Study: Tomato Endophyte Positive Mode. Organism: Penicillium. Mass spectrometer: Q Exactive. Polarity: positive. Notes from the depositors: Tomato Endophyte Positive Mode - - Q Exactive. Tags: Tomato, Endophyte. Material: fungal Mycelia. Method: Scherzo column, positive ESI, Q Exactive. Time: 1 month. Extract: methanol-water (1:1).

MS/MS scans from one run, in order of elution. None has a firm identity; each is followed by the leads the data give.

dict(id="S1", precursor_mz=696.5413, charge_state="1+", rt_s=752, mass=[79.0544, 81.0701, 91.0543, 93.0699, 94.0651, 95.0855, 96.0808, 119.0856, 121.1012, 250.2530, 262.2528, 280.2631, 516.4777, 518.4933], height=[5, 7, 4, 6, 10, 6, 4, 4, 5, 6, 100, 6, 16, 5], label=["C6H7+", "C6H9+", "C7H7+", "C7H9+", "C6H8N+", "C7H11+", "C6H10N+", "C9H11+", "C9H13+", "C17H32N+", "C18H32N+", "C18H34NO+", "C34H62NO2+", "C34H64NO2+"])
Interpretation: Tentatively the lipid HexCer 34:3;O2 (C40H73NO8, [M+H]+).

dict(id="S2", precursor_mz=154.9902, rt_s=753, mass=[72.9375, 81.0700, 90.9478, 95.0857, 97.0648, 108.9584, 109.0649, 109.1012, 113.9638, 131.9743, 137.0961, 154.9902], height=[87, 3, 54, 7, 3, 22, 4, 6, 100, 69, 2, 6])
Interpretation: Likely inorganic or metal-containing ion.

dict(id="S3", precursor_mz=295.2261, charge_state="1+", rt_s=761, mass=[79.0544, 81.0337, 81.0700, 93.0699, 95.0492, 95.0855, 105.0699, 107.0855, 109.1012, 133.1011, 147.1168, 151.1118, 161.1326, 277.2158], height=[33, 42, 48, 45, 40, 34, 33, 42, 23, 28, 25, 39, 26, 100], label=["C6H7+", "C5H5O+", "C6H9+", "C7H9+", "C6H7O+", "C7H11+", "C8H9+", "C8H11+", "C8H13+", "C10H13+", "C11H15+", "C10H15O+", "C12H17+", "C18H29O2+"])
Interpretation: Tentatively the lipid FA 18:3;O (C18H30O3, [M+H]+).

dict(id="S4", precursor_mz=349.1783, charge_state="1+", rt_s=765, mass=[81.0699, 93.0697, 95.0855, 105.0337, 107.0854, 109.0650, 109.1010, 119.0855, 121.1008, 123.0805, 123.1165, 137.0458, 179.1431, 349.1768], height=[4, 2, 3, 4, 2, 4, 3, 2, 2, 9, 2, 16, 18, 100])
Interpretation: Low-mass fragments fit 137.0458 C5H5N4O+, 123.1165 C9H15+, 123.0805 C8H11O+, 121.1008 C9H13+, 119.0855 C9H11+, 109.1010 C8H13+, 109.0650 C7H9O+, 107.0854 C8H11+, 95.0855 C7H11+, 93.0697 C7H9+, 81.0699 C6H9+.

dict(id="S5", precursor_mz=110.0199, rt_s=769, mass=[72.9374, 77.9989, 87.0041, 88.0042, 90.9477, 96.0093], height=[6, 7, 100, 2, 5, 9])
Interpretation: Probably not a sample metabolite as such: magnesium adduct ion, MgC2H4N3O+.

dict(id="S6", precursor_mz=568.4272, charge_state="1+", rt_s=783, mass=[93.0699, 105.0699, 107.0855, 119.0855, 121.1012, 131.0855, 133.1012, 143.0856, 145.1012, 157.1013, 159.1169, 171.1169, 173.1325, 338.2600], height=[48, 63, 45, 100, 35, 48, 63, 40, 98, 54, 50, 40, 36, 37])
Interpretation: Candidate ion formulas, none certain: C36H59NO2P+, score 0.15. Low-mass fragments fit 173.1325 C13H17+, 171.1169 C13H15+, 159.1169 C12H15+, 157.1013 C12H13+, 145.1012 C11H13+, 143.0856 C11H11+, 133.1012 C10H13+, 131.0855 C10H11+, 121.1012 C9H13+, 119.0855 C9H11+, 107.0855 C8H11+, 105.0699 C8H9+, 93.0699 C7H9+.

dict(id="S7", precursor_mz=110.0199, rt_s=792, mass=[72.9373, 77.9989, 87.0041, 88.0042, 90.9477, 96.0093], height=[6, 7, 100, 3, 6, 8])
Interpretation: Probably not a sample metabolite as such: magnesium adduct ion, MgC2H4N3O+.

dict(id="S8", precursor_mz=385.2946, rt_s=794, mass=[71.0494, 71.0858, 81.0337, 83.0493, 83.0857, 85.0285, 95.0856, 97.1012, 99.0441, 109.1013, 111.0441, 123.0417, 129.0546, 385.2937], height=[5, 5, 6, 48, 6, 8, 6, 4, 20, 4, 20, 5, 100, 43], label=["C4H7O+", "C5H11+", "C5H5O+", "C5H7O+", "C6H11+", "C4H5O2+", "C7H11+", "C7H13+", "C5H7O2+", "C8H13+", "C6H7O2+", "", "C6H9O3+", "C22H41O5+ precursor"])
Interpretation: Tentatively Span 40, CCCCCCCCCCCCCCCC(=O)OCC(O)C1OCC(O)C1O or a related isomer (C22H42O6, [M+H-H2O]+).
Chance of each structure: Span 40, CCCCCCCCCCCCCCCC(=O)OCC(O)C1OCC(O)C1O as [M+H-H2O]+ 55% | CCCCCCCCCCCCCCCC(=O)OC1COC2C(O)COC12 as [M+H]+ 22% | 2,3,4,5,6-pentahydroxyhexyl hexadecanoate, CCCCCCCCCCCCCCCC(=O)OCC(O)C(O)C(O)C(O)CO as [M+H-2H2O]+ 4% | none of these 19%

dict(id="S9", precursor_mz=556.4421, charge_state="1+", rt_s=801, mass=[71.0858, 73.0650, 85.1013, 87.0441, 89.0597, 97.1011, 117.0910, 133.0859, 177.1122, 257.2469, 301.2733, 371.2287, 447.3472, 539.4181], height=[22, 6, 16, 5, 100, 5, 7, 51, 19, 8, 5, 6, 8, 7], label=["C5H11+", "C4H9O+", "C6H13+", "C4H7O2+", "C4H9O2+", "C7H13+", "C6H13O2+", "C6H13O3+", "C8H17O4+", "C16H33O2+", "C18H37O3+", "C16H35O9+", "", ""])
Interpretation: Tentatively Octaethylene glycol monododecyl ether, CCCCCCCCCCCCOCCOCCOCCOCCOCCOCCOCCOCCO or a related isomer (C28H58O9, [M+NH4]+). Likely class: Organooxygen compounds.
Chance of each structure for C28H58O9 [M+NH4]+: Octaethylene glycol monododecyl ether, CCCCCCCCCCCCOCCOCCOCCOCCOCCOCCOCCOCCO 58% | none of these 42%

dict(id="S10", precursor_mz=512.4152, charge_state="1+", rt_s=802, mass=[71.0858, 73.0650, 85.1013, 87.0442, 89.0597, 97.1011, 133.0859, 177.1121, 257.2473, 301.2728, 327.2007, 447.3475, 495.3891, 512.4122], height=[21, 5, 19, 4, 100, 5, 55, 16, 8, 5, 9, 8, 10, 8], label=["C5H11+", "C4H9O+", "C6H13+", "C4H7O2+", "C4H9O2+", "C7H13+", "C6H13O3+", "C8H17O4+", "C16H33O2+", "", "C14H31O8+", "", "C26H55O8+", "C26H58NO8+ precursor"])
Interpretation: Tentatively Dodecylheptaglycol, CCCCCCCCCCCCOCCOCCOCCOCCOCCOCCOCCO or a related isomer (C26H54O8, [M+NH4]+). Likely class: Organooxygen compounds.
Chance of each structure for C26H54O8 [M+NH4]+: Dodecylheptaglycol, CCCCCCCCCCCCOCCOCCOCCOCCOCCOCCOCCO 70% | none of these 30%

dict(id="S11", precursor_mz=468.3893, charge_state="1+", rt_s=804, mass=[71.0859, 73.0650, 85.1012, 89.0597, 106.0651, 107.0702, 114.0372, 133.0859, 160.0427, 177.1122, 257.2476, 283.1750, 447.3469, 451.3629], height=[21, 5, 17, 100, 8, 5, 9, 52, 14, 15, 8, 13, 7, 18], label=["C5H11+", "C4H9O+", "C6H13+", "", "", "C4H11O3+", "", "", "", "", "C16H33O2+", "C12H27O7+", "", "C24H51O7+"])
Interpretation: Tentatively Hexaethylene glycol monododecyl ether, CCCCCCCCCCCCOCCOCCOCCOCCOCCOCCO or a related isomer (C24H50O7, [M+NH4]+). Likely class: Organooxygen compounds.
Chance of each structure for C24H50O7 [M+NH4]+: Hexaethylene glycol monododecyl ether, CCCCCCCCCCCCOCCOCCOCCOCCOCCOCCO 54% | none of these 46%

dict(id="S12", precursor_mz=424.3633, charge_state="1+", rt_s=806, mass=[71.0858, 73.0650, 85.1013, 89.0598, 97.1013, 107.0704, 133.0859, 151.0966, 177.1124, 239.1489, 257.2465, 263.0810, 309.0862, 407.3365], height=[22, 5, 20, 100, 5, 4, 53, 4, 12, 25, 6, 10, 4, 27], label=["C5H11+", "C4H9O+", "C6H13+", "", "C7H13+", "C4H11O3+", "", "C6H15O4+", "", "C10H23O6+", "", "", "", "C22H47O6+"])
Interpretation: [M+NH4]+ of C22H46O6; probably Laureth-5, CCCCCCCCCCCCOCCOCCOCCOCCOCCO or a near isomer. Likely class: Organooxygen compounds.
Chance of each structure for C22H46O6 [M+NH4]+: Laureth-5, CCCCCCCCCCCCOCCOCCOCCOCCOCCO 80% | none of these 20%

dict(id="S13", precursor_mz=363.3102, charge_state="1+", rt_s=808, mass=[71.0858, 83.0856, 85.1013, 89.0597, 95.0854, 107.0700, 107.0856, 109.1011, 121.1013, 123.0804, 133.0859, 151.0968, 177.1124, 195.1224], height=[21, 4, 17, 100, 6, 8, 4, 5, 4, 6, 33, 4, 7, 20], label=["C5H11+", "", "C6H13+", "", "C7H11+", "C4H11O3+", "", "C8H13+", "", "C8H11O+", "", "", "", "C8H19O5+"])
Interpretation: Tentatively 3,6,9,12-Tetraoxatetracosan-1-ol, CCCCCCCCCCCCOCCOCCOCCOCCO or a related isomer (C20H42O5, [M+H]+). Likely class: Organooxygen compounds.
Chance of each structure for C20H42O5 [M+H]+: 3,6,9,12-Tetraoxatetracosan-1-ol, CCCCCCCCCCCCOCCOCCOCCOCCO 30% | 2-[2-[2-[2-(3-methylundecoxy)ethoxy]ethoxy]ethoxy]ethanol, CCCCCCCCC(C)CCOCCOCCOCCOCCO 3% | none of these 67%

dict(id="S14", precursor_mz=307.2623, charge_state="1+", rt_s=810, mass=[79.0544, 81.0700, 93.0699, 95.0855, 107.0855, 109.1012, 121.1013, 123.1168, 131.0856, 135.1168, 173.1325, 243.2107, 261.2210, 307.2615], height=[15, 100, 20, 97, 21, 42, 17, 18, 13, 17, 13, 16, 15, 17], label=["C6H7+", "C6H9+", "C7H9+", "C7H11+", "C8H11+", "C8H13+", "C9H13+", "C9H15+", "C10H11+", "C10H15+", "", "C18H27+", "C18H29O+", "C20H35O2+ precursor"])
Interpretation: Ion C20H35O2+, likely [M+H]+ of C20H34O2; structure open.

dict(id="S15", precursor_mz=696.5408, charge_state="1+", rt_s=812, mass=[79.0544, 81.0700, 91.0542, 93.0699, 94.0651, 95.0729, 95.0855, 96.0807, 121.1011, 250.2527, 262.2526, 280.2629, 516.4772, 518.4933], height=[6, 6, 5, 7, 11, 5, 6, 4, 5, 6, 100, 5, 15, 5], label=["C6H7+", "C6H9+", "C7H7+", "C7H9+", "C6H8N+", "", "C7H11+", "C6H10N+", "C9H13+", "C17H32N+", "C18H32N+", "C18H34NO+", "C34H62NO2+", "C34H64NO2+"])
Interpretation: Tentatively the lipid HexCer 34:3;O2 (C40H73NO8, [M+H]+).

dict(id="S16", precursor_mz=526.4288, charge_state="1+", rt_s=819, mass=[71.0858, 81.0701, 83.0857, 86.0602, 89.0598, 95.0855, 132.0656, 133.0859, 157.1013, 211.1483, 251.1792, 253.1949, 327.2013, 377.3211], height=[20, 28, 58, 25, 100, 18, 29, 56, 18, 19, 25, 17, 23, 19], label=["C5H11+", "C6H9+", "C6H11+", "", "", "C7H11+", "", "", "C12H13+", "C16H19+", "C19H23+", "C19H25+", "C14H31O8+", ""])
Interpretation: Best ion formula, uncertain: C27H60NO8+. This scan alone may not settle the call.

dict(id="S17", precursor_mz=714.5522, charge_state="1+", rt_s=822, mass=[79.0544, 81.0700, 91.0543, 93.0699, 94.0651, 95.0856, 119.0856, 121.1012, 245.2264, 250.2529, 262.2527, 280.2630, 516.4776, 534.4882], height=[5, 6, 5, 6, 9, 5, 4, 6, 5, 6, 100, 6, 18, 10], label=["C6H7+", "C6H9+", "C7H7+", "C7H9+", "C6H8N+", "C7H11+", "C9H11+", "C9H13+", "C18H29+", "C17H32N+", "C18H32N+", "C18H34NO+", "C34H62NO2+", "C34H64NO3+"])
Interpretation: Tentatively the lipid HexCer 34:2;O3 (C40H75NO9, [M+H]+).

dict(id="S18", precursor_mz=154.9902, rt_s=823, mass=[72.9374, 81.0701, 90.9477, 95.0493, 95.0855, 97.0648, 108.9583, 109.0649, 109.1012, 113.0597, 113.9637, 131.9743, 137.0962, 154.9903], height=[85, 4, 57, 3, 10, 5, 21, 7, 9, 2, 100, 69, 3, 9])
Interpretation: Likely inorganic or metal-containing ion.

dict(id="S19", precursor_mz=171.1378, charge_state="1+", rt_s=827, mass=[72.0447, 73.0287, 83.0857, 89.0710, 101.0598, 109.1012, 111.0806, 113.0597, 125.0964, 125.1073, 129.0911, 129.1469, 156.0935, 171.1377], height=[10, 31, 4, 12, 10, 2, 3, 1, 1, 8, 3, 4, 2, 100], label=["", "C3H5O2+", "C6H11+", "", "C5H9O2+", "C8H13+", "C7H11O+", "C6H9O2+", "C8H13O+", "", "C7H13O2+", "", "", "C10H19O2+ precursor"])
Interpretation: Tentatively the lipid FA 10:1 (C10H18O2, [M+H]+).

dict(id="S20", precursor_mz=352.3211, charge_state="1+", rt_s=831, mass=[71.0858, 79.0544, 81.0700, 83.0857, 93.0699, 95.0855, 97.1012, 109.1012, 121.1012, 123.1168, 137.1324, 317.2842, 335.2941, 352.3211], height=[17, 11, 100, 20, 13, 92, 13, 54, 14, 31, 15, 13, 79, 16], label=["C5H11+", "C6H7+", "C6H9+", "C6H11+", "C7H9+", "C7H11+", "C7H13+", "C8H13+", "C9H13+", "C9H15+", "C10H17+", "C22H37O+", "C22H39O2+", "C22H42NO2+ precursor"])
Interpretation: Tentatively the lipid FA 22:3 (C22H38O2, [M+NH4]+).

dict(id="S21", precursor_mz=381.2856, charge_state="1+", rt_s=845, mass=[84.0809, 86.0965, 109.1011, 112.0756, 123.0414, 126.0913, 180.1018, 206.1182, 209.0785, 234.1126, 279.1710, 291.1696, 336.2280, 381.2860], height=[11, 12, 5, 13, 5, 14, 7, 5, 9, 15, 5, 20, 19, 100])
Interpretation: Precursor loses C2H7N to 336.2280. Low-mass fragments fit 126.0913 C7H12NO+, 112.0756 C6H10NO+, 109.1011 C8H13+, 86.0965 C5H12N+, 84.0809 C5H10N+.

dict(id="S22", precursor_mz=565.5665, charge_state="1+", rt_s=847, mass=[281.2947, 282.2787, 299.3051, 309.3257, 310.3097, 327.3367, 565.5670], height=[27, 100, 19, 25, 96, 18, 9], label=["C18H37N2+", "C18H36NO+", "C18H39N2O+", "C20H41N2+", "C20H40NO+", "C20H43N2O+", "C36H73N2O2+ precursor"])
Interpretation: [M+H]+ of C36H72N2O2; probably N-[2-(hexadecanoylamino)ethyl]octadecanamide, CCCCCCCCCCCCCCCCCC(=O)NCCNC(=O)CCCCCCCCCCCCCCC or a near isomer. Likely class: Fatty Acyls.
Chance of each structure for C36H72N2O2 [M+H]+: N-[2-(hexadecanoylamino)ethyl]octadecanamide, CCCCCCCCCCCCCCCCCC(=O)NCCNC(=O)CCCCCCCCCCCCCCC 73% | none of these 27%

dict(id="S23", precursor_mz=325.2733, charge_state="1+", rt_s=847, mass=[71.0858, 81.0700, 93.0699, 95.0855, 97.1012, 99.0804, 107.0855, 109.1012, 125.0961, 135.1168, 147.1168, 243.2106, 261.2212, 279.2314], height=[62, 72, 32, 72, 34, 58, 38, 44, 27, 28, 46, 24, 33, 100], label=["C5H11+", "C6H9+", "C7H9+", "C7H11+", "C7H13+", "C6H11O+", "C8H11+", "C8H13+", "C8H13O+", "C10H15+", "C11H15+", "C18H27+", "C18H29O+", "C18H31O2+"])
Interpretation: Ion C20H37O3+, likely [M+H]+ of C20H36O3; structure open. Likely class: Fatty Acyls.

dict(id="S24", precursor_mz=366.3730, charge_state="1+", rt_s=848, mass=[81.0700, 83.0856, 93.0698, 95.0855, 97.0647, 97.1012, 107.0856, 109.1011, 121.1013, 135.1167, 149.1321, 331.3359, 349.3463, 366.3730], height=[66, 70, 30, 74, 26, 65, 26, 48, 36, 41, 29, 33, 38, 100], label=["C6H9+", "C6H11+", "C7H9+", "C7H11+", "C6H9O+", "C7H13+", "C8H11+", "C8H13+", "C9H13+", "C10H15+", "C11H17+", "C24H43+", "C24H45O+", "C24H48NO+ precursor"])
Interpretation: Ion C24H48NO+, likely [M+H]+ of C24H47NO; structure open. Likely class: Fatty Acyls.

dict(id="S25", precursor_mz=483.3084, charge_state="1+", rt_s=851, mass=[83.0856, 95.0857, 109.1012, 123.0413, 137.0574, 144.0656, 181.0839, 223.0941, 237.1098, 357.2399, 377.3206, 378.3243, 423.2845, 483.3080], height=[3, 3, 2, 8, 3, 2, 3, 2, 3, 11, 5, 5, 1, 100], label=["C6H11+", "C7H11+", "C8H13+", "C5H8NaO2+", "C6H10NaO2+", "", "C8H14NaO3+", "C10H16NaO4+", "C11H18NaO4+", "C21H34NaO3+", "", "", "", "C28H44NaO5+ precursor"])
Interpretation: Best ion formula, uncertain: C28H44NaO5+. This ion alone may not settle the call.

dict(id="S26", precursor_mz=696.5409, charge_state="1+", rt_s=852, mass=[81.0699, 83.0857, 91.0540, 93.0698, 94.0651, 95.0855, 96.0808, 119.0853, 121.1012, 250.2524, 262.2527, 280.2633, 516.4766, 518.4923], height=[7, 5, 5, 8, 10, 6, 5, 5, 6, 6, 100, 5, 15, 6], label=["C6H9+", "C6H11+", "C7H7+", "C7H9+", "C6H8N+", "C7H11+", "C6H10N+", "C9H11+", "C9H13+", "C17H32N+", "C18H32N+", "C18H34NO+", "C34H62NO2+", "C34H64NO2+"])
Interpretation: Tentatively the lipid HexCer 34:3;O2 (C40H73NO8, [M+H]+).

dict(id="S27", precursor_mz=459.2660, charge_state="1+", rt_s=854, mass=[123.0417, 137.0575, 197.0357, 263.0469, 291.0775, 347.1412, 403.2033, 459.2672], height=[6, 2, 2, 5, 65, 44, 100, 10], label=["", "", "", "C13H12O4P+", "C15H16O4P+", "C19H24O4P+", "C23H32O4P+", "C27H40O4P+ precursor"])
Interpretation: Best ion formula, uncertain: C27H40O4P+.

dict(id="S28", precursor_mz=338.3412, charge_state="1+", rt_s=856, mass=[71.0858, 81.0700, 83.0856, 93.0699, 95.0855, 97.1012, 109.1012, 111.1168, 121.1011, 135.1168, 149.1325, 303.3041, 321.3149, 338.3416], height=[28, 45, 72, 24, 47, 62, 29, 31, 28, 32, 21, 34, 41, 100], label=["C5H11+", "C6H9+", "C6H11+", "C7H9+", "C7H11+", "C7H13+", "C8H13+", "C8H15+", "C9H13+", "C10H15+", "C11H17+", "C22H39+", "C22H41O+", "C22H44NO+ precursor"])
Interpretation: Ion C22H44NO+, likely [M+H]+ of C22H43NO; structure open. Likely class: Fatty Acyls.

dict(id="S29", precursor_mz=321.3148, charge_state="1+", rt_s=861, mass=[81.0700, 83.0857, 93.0698, 95.0856, 97.1012, 107.0857, 109.1013, 111.1168, 121.1010, 123.1170, 135.1166, 149.1325, 303.3043, 321.3149], height=[36, 49, 11, 40, 43, 11, 27, 14, 12, 12, 16, 9, 23, 100], label=["C6H9+", "C6H11+", "C7H9+", "C7H11+", "C7H13+", "C8H11+", "C8H13+", "C8H15+", "C9H13+", "C9H15+", "C10H15+", "C11H17+", "C22H39+", "C22H41O+ precursor"])
Interpretation: Ion C22H41O+, likely [M+H-H2O]+ of C22H42O2; structure open.
